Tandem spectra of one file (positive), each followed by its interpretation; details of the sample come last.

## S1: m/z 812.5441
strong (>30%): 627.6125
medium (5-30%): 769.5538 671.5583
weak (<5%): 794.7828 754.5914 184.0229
The ion is C44H79NO10P+. This scan alone may not settle the call. RT = 52.2 min

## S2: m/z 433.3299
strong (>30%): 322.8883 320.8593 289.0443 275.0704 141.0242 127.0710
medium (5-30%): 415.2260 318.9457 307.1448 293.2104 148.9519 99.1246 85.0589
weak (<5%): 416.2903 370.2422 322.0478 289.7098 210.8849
Ion formula probably C27H45O4+. Some main peaks are unassigned, so the spectrum may be mixed. RT = 52.8 min

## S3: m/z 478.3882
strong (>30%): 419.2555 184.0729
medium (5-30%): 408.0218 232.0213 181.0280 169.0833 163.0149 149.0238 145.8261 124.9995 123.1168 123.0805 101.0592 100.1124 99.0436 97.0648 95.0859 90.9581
By mass alone: 123.1168 C9H15+, 123.0805 C8H11O+, 100.1124 C6H14N+, 97.0648 C6H9O+, 95.0859 C7H11+. RT = 53.3 min

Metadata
Organism: Mus musculus
Acquired on: LTQ Orbitrap Velos Pro
Run details: material: lung; method: lipidomics LC-MS/MS positive mode, LTQ Orbitrap Velos Pro; time: 1 days
Title: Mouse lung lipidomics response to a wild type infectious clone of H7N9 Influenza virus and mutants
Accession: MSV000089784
